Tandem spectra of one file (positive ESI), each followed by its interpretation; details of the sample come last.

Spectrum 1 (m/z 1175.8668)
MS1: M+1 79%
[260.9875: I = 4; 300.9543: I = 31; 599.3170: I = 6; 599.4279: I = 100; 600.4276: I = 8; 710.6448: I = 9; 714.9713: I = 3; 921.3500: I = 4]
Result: Tentative composition C70H120NaO12+. This ion alone may not settle the call. Some main peaks are unassigned, so the spectrum may be mixed. Eluted at 10.2 min. Energy setting: 40.

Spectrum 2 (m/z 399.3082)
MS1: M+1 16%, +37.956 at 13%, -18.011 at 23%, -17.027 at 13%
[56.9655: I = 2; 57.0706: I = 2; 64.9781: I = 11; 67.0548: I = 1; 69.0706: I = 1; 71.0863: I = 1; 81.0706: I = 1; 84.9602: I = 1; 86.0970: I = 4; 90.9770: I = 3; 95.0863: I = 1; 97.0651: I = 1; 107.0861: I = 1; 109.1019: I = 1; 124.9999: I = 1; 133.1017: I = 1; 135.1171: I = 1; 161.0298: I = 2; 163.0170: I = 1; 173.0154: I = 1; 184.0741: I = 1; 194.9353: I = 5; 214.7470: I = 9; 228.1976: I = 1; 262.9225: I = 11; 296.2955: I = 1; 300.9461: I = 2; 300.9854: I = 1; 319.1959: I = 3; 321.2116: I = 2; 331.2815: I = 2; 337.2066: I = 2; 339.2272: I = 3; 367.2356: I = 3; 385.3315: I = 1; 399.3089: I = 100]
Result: Fragments with one fitting formula: 135.1171 C10H15+, 133.1017 C10H13+, 109.1019 C8H13+, 107.0861 C8H11+, 97.0651 C6H9O+, 95.0863 C7H11+, 86.0970 C5H12N+, 81.0706 C6H9+, 71.0863 C5H11+, 69.0706 C5H9+, 67.0548 C5H7+, 57.0706 C4H9+. Formula: undetermined. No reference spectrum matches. Eluted at 10.2 min. Energy setting: 40.

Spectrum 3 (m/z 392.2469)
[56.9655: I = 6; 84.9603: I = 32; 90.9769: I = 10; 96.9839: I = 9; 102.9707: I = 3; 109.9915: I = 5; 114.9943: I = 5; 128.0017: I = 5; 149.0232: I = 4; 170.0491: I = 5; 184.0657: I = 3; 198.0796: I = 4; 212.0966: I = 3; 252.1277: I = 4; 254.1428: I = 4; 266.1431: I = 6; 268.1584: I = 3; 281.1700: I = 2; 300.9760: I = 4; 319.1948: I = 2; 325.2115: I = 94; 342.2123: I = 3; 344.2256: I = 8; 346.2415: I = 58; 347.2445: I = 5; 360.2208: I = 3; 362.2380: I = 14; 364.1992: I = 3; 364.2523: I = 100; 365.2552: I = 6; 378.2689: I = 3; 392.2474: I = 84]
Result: Losses from the precursor: CO to 364.2523, CH2O2 to 346.2415. Formula: undetermined. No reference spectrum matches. The spectrum may be mixed. Eluted at 10.2 min. Energy setting: 40.

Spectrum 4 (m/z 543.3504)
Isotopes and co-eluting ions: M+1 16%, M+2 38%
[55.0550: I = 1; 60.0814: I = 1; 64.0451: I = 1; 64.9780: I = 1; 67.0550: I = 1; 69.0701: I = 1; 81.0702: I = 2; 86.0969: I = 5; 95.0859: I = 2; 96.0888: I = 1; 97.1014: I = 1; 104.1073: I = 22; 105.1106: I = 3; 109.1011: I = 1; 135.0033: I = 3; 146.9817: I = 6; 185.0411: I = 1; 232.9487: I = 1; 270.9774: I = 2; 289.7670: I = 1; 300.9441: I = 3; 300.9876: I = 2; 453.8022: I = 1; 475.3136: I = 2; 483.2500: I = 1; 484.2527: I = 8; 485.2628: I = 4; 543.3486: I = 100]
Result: Fragments with one fitting formula: 104.1073 C5H14NO+, 95.0859 C7H11+, 86.0969 C5H12N+, 81.0702 C6H9+, 69.0701 C5H9+, 67.0550 C5H7+, 55.0550 C4H7+. Formula: undetermined. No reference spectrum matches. Eluted at 10.2 min. Energy setting: 40.

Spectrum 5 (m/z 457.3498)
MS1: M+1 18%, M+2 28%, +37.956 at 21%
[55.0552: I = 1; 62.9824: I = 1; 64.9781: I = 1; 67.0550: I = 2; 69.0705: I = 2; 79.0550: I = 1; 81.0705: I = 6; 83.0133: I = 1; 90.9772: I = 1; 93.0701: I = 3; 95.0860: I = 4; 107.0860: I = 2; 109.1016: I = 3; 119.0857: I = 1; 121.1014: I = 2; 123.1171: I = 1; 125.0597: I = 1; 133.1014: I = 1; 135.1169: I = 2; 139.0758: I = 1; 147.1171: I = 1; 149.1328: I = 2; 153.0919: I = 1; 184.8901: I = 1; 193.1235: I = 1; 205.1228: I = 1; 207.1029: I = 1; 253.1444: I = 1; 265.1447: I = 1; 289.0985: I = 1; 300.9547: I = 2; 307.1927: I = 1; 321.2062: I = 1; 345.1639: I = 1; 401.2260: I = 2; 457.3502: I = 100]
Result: Fragments with one fitting formula: 153.0919 C9H13O2+, 149.1328 C11H17+, 147.1171 C11H15+, 135.1169 C10H15+, 133.1014 C10H13+, 123.1171 C9H15+, 121.1014 C9H13+, 119.0857 C9H11+, 109.1016 C8H13+, 107.0860 C8H11+, 95.0860 C7H11+, 93.0701 C7H9+, 83.0133 C4H3O2+, 81.0705 C6H9+, 79.0550 C6H7+, 69.0705 C5H9+, 67.0550 C5H7+. Formula: undetermined. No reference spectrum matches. Eluted at 10.2 min. Energy setting: 40.

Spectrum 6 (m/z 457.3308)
[55.0551: I = 13 (C4H7+); 57.0706: I = 22 (C4H9+); 62.9825: I = 14; 67.0548: I = 27 (C5H7+); 69.0704: I = 44 (C5H9+); 81.0703: I = 100 (C6H9+); 91.0552: I = 13 (C7H7+); 93.0704: I = 50 (C7H9+); 95.0858: I = 79 (C7H11+); 105.0701: I = 27 (C8H9+); 107.0857: I = 47 (C8H11+); 109.1015: I = 56 (C8H13+); 119.0856: I = 21 (C9H11+); 120.9664: I = 14; 121.1014: I = 41 (C9H13+); 123.1167: I = 21 (C9H15+); 135.1173: I = 30 (C10H15+); 149.1329: I = 33 (C11H17+); 165.0918: I = 18 (C10H13O2+); 184.8897: I = 18; 193.1237: I = 19 (C12H17O2+); 205.1232: I = 21 (C13H17O2+); 207.1037: I = 15; 214.0713: I = 27; 214.1100: I = 57; 214.1531: I = 14; 233.1148: I = 14; 253.1441: I = 28 (C14H21O4+); 289.0990: I = 19; 300.9376: I = 20; 300.9784: I = 41; 313.2063: I = 13; 316.2346: I = 17; 319.1975: I = 14; 401.2244: I = 32; 425.3039: I = 18]
Result: Tentative composition C29H45O4+. This spectrum alone may not be enough to confirm it. The spectrum may be mixed. Eluted at 10.2 min. Energy setting: 40.

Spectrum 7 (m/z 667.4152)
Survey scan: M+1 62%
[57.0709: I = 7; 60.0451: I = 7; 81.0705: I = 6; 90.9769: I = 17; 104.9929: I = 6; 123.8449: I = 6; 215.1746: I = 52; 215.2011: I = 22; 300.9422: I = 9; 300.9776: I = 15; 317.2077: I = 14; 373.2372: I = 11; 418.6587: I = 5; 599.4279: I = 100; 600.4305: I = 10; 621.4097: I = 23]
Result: Losses from the precursor: CH2O2 to 621.4097. Fragments with one fitting formula: 81.0705 C6H9+, 60.0451 C2H6NO+. Formula: undetermined. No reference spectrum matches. Eluted at 10.2 min. Energy setting: 40.

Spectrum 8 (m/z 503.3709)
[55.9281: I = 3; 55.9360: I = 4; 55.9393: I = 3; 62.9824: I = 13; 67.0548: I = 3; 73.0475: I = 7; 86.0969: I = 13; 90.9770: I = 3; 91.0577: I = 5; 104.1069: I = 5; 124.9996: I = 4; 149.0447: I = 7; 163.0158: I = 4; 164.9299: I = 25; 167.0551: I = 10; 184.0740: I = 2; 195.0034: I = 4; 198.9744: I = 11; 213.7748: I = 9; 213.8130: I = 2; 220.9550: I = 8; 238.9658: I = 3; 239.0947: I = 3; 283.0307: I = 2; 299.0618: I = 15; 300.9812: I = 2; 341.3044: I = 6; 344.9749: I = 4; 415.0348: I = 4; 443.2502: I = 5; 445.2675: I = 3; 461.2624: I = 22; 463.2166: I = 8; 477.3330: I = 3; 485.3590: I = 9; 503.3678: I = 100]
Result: Fragments with one fitting formula: 104.1069 C5H14NO+, 86.0969 C5H12N+, 67.0548 C5H7+. Formula: undetermined. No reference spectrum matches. The spectrum may be mixed. Eluted at 10.2 min. Energy setting: 40.

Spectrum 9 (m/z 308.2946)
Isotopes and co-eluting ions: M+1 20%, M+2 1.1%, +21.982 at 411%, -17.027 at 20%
[55.0550: I = 25 (C4H7+); 57.0707: I = 11 (C4H9+); 67.0549: I = 21 (C5H7+); 69.0706: I = 40 (C5H9+); 71.0862: I = 7 (C5H11+); 79.0547: I = 5 (C6H7+); 81.0705: I = 37 (C6H9+); 83.0861: I = 28 (C6H11+); 91.0546: I = 5 (C7H7+); 93.0704: I = 10 (C7H9+); 95.0860: I = 40 (C7H11+); 97.0651: I = 5 (C6H9O+); 97.1017: I = 20 (C7H13+); 100.0761: I = 5 (C5H10NO+); 107.0857: I = 10 (C8H11+); 109.1016: I = 22 (C8H13+); 111.0805: I = 5 (C7H11O+); 111.1172: I = 6 (C8H15+); 114.0916: I = 6 (C6H12NO+); 119.0855: I = 5 (C9H11+); 121.1013: I = 11 (C9H13+); 123.1170: I = 13 (C9H15+); 133.1013: I = 8 (C10H13+); 135.1170: I = 8 (C10H15+); 137.1327: I = 7 (C10H17+); 142.1227: I = 5 (C8H16NO+); 147.1167: I = 6 (C11H15+); 149.1321: I = 6 (C11H17+); 151.1487: I = 4 (C11H19+); 156.1387: I = 5 (C9H18NO+); 175.1486: I = 5; 177.1644: I = 5 (C13H21+); 273.2574: I = 23 (C20H33+ (loss of H2O + NH3)); 291.2683: I = 56 (C20H35O+ (loss of NH3)); 300.9596: I = 9; 308.2948: I = 100 (C20H38NO+ (precursor))]
Result: C20H38NO+; most likely C20H37NO as [M+H]+. No structure assigned. Eluted at 10.2 min. Energy setting: 40.

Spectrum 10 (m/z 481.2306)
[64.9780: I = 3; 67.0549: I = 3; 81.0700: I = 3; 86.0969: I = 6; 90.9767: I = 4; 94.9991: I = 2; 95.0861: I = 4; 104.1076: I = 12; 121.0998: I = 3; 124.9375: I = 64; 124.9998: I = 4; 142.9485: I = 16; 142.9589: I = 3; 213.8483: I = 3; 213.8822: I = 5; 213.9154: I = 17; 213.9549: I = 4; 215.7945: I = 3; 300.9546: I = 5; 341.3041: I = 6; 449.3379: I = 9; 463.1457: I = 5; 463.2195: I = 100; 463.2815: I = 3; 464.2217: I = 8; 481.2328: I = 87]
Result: Fragments with one fitting formula: 104.1076 C5H14NO+, 86.0969 C5H12N+. Formula: undetermined. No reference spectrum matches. The spectrum may be mixed. Eluted at 10.2 min. Energy setting: 40.

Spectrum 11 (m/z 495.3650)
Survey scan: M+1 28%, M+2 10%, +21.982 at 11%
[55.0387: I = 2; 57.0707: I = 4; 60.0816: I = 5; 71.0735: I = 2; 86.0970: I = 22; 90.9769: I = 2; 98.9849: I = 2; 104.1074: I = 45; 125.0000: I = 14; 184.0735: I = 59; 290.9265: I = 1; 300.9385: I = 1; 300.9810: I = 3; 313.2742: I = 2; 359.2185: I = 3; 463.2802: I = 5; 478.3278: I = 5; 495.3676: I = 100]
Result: Fragments with one fitting formula: 104.1074 C5H14NO+, 86.0970 C5H12N+, 60.0816 C3H10N+, 57.0707 C4H9+. Formula: undetermined. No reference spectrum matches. Eluted at 10.2 min. Energy setting: 40.

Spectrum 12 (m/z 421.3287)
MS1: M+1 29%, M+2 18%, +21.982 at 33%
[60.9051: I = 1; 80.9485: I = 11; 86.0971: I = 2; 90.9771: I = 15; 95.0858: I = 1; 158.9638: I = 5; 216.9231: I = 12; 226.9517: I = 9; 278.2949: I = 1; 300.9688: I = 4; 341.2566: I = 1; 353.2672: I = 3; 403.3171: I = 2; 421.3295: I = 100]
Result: Losses from the precursor: C5H8 to 353.2672. Fragments with one fitting formula: 95.0858 C7H11+, 86.0971 C5H12N+. Formula: undetermined. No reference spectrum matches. Eluted at 10.2 min. Energy setting: 40.

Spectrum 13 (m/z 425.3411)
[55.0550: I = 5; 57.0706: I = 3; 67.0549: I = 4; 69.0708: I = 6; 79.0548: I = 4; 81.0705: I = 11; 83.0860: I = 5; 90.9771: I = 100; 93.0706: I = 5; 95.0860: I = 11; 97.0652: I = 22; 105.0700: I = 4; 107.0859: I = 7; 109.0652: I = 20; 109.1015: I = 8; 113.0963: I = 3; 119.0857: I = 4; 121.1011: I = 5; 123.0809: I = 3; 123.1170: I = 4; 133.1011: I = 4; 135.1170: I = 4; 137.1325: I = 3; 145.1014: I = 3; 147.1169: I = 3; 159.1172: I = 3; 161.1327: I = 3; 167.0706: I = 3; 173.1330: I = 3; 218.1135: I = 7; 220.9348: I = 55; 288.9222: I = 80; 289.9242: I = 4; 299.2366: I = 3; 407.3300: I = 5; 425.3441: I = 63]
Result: Tentative composition C29H45O2+. This scan alone may not settle the call. Some main peaks are unassigned, so the spectrum may be mixed. The spectrum may be mixed. Eluted at 10.2 min. Energy setting: 40.

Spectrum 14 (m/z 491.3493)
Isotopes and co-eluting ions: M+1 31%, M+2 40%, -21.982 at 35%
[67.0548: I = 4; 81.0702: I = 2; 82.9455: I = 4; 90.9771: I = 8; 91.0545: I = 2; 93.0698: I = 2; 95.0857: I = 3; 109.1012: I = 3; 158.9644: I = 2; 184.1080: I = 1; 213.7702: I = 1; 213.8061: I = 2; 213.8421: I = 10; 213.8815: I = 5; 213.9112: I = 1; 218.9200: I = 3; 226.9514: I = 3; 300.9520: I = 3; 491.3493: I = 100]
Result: Fragments with one fitting formula: 109.1012 C8H13+, 95.0857 C7H11+, 93.0698 C7H9+, 91.0545 C7H7+, 81.0702 C6H9+, 67.0548 C5H7+. Formula: undetermined. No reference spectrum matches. Eluted at 10.2 min. Energy setting: 40.

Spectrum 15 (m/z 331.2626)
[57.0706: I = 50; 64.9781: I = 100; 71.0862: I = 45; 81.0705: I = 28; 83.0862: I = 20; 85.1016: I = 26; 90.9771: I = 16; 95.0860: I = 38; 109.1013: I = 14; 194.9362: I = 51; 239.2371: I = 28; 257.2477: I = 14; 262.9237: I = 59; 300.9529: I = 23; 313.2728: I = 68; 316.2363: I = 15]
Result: Fragments with one fitting formula: 109.1013 C8H13+, 95.0860 C7H11+, 85.1016 C6H13+, 83.0862 C6H11+, 81.0705 C6H9+, 71.0862 C5H11+, 57.0706 C4H9+. Formula: undetermined. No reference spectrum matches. The spectrum may be mixed. Eluted at 10.3 min. Energy setting: 40.

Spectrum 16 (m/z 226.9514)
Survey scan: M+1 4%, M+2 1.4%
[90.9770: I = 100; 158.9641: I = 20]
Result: Reads as salt cluster ion (C3HO4F3Na3+). Eluted at 10.3 min. Energy setting: 40.

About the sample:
Organism or sample type: Triticum aestivum
Mass spectrometer: Thermo Q Exactive HF-X Orbitrap
Material: grain
Method: positive polarity, C18
Strain: Zhoumai 22
Extract: 80% methanol
This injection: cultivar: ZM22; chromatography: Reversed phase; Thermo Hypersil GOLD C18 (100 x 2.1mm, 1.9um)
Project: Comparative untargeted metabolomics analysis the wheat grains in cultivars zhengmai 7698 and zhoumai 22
